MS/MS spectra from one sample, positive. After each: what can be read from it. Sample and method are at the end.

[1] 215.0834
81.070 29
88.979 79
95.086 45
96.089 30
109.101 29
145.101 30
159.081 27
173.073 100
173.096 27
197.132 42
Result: Ion C11H16ClO2+, likely [M+H]+ of C11H15ClO2; structure open. This scan alone may not settle the call. tR 8.2 min.
Peaks:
  81.070 = C6H9+
  88.979 = C3H2ClO+
  95.086 = C7H11+
  109.101 = C8H13+
  145.101 = C11H13+ (loss of H3ClO2)
  173.073 = C9H14ClO+ (loss of C2H2O)

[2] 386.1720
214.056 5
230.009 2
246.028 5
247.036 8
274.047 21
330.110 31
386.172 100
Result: Ion formula probably C21H28N3S2+. tR 8.2 min.
Peaks:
  214.056 = C12H10N2S+•
  230.009 = C12H8NS2+
  246.028 = C12H10N2S2+•
  247.036 = C12H11N2S2+
  274.047 = C13H12N3S2+
  330.110 = C17H20N3S2+ (loss of C4H8)
  386.172 = C21H28N3S2+ precursor

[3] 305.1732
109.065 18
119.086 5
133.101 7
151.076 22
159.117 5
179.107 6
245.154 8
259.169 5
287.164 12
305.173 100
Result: Ion formula probably C16H26NaO4+. Another ion of the same compound would help confirm this. tR 8.2 min.
Peaks:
  109.065 = C7H9O+
  119.086 = C9H11+
  133.101 = C10H13+
  151.076 = C9H11O2+
  159.117 = C12H15+
  179.107 = C11H15O2+
  245.154 = C16H21O2+ (loss of H5NaO2)
  305.173 = C16H26NaO4+ precursor

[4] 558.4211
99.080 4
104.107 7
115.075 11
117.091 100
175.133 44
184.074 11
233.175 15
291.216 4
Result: Tentatively PPG (9), CC(O)COC(C)COC(C)COC(C)COC(C)COC(C)COC(C)COC(C)COC(C)CO (C27H56O10, [M+NH4]+). tR 8.3 min.
Chance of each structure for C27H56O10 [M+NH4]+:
  PPG (9), CC(O)COC(C)COC(C)COC(C)COC(C)COC(C)COC(C)COC(C)COC(C)CO: 0.67
  none of these: 0.33
Peaks:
  99.080 = C6H11O+
  115.075 = C6H11O2+
  117.091 = C6H13O2+
  175.133 = C9H19O3+
  184.074 = C9H12O4+•
  233.175 = C12H25O4+

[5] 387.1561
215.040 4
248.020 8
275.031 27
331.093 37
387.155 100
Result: Ion formula probably C21H27N2OS2+. tR 8.3 min.
Peaks:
  215.040 = C12H9NOS+•
  248.020 = C12H10NOS2+
  275.031 = C13H11N2OS2+
  331.093 = C17H19N2OS2+ (loss of C4H8)
  387.155 = C21H27N2OS2+ precursor

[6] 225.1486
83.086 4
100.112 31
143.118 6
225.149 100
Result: Composition C13H21O3+; not identified further. Another ion of the same compound would help confirm this. tR 8.4 min.

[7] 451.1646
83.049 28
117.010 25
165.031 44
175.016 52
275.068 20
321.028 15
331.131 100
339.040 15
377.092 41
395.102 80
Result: Ion formula probably C19H33O8P2+. tR 8.4 min.
Peaks:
  83.049 = C5H7O+
  165.031 = C5H10O4P+
  175.016 = C6H8O4P+
  321.028 = C11H15O7P2+
  339.040 = C11H17O8P2+
  377.092 = C15H23O7P2+ (loss of C4H10O)
  395.102 = C15H25O8P2+ (loss of C4H8)

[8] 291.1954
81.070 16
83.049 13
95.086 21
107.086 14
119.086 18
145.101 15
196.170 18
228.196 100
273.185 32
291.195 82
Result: Composition C18H27O3+; not identified further. tR 8.4 min.
Peaks:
  81.070 = C6H9+
  83.049 = C5H7O+
  95.086 = C7H11+
  107.086 = C8H11+
  119.086 = C9H11+
  145.101 = C11H13+
  273.185 = C18H25O2+ (loss of H2O)
  291.195 = C18H27O3+ precursor

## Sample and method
Source given for the study: Ocean Environmental Samples
Acquired on: Q Exactive
Sample: method: Q Exactive
Dataset: 220420 EcoHABMBARI0421 EnvMetabOrbi
Tags: Ocean
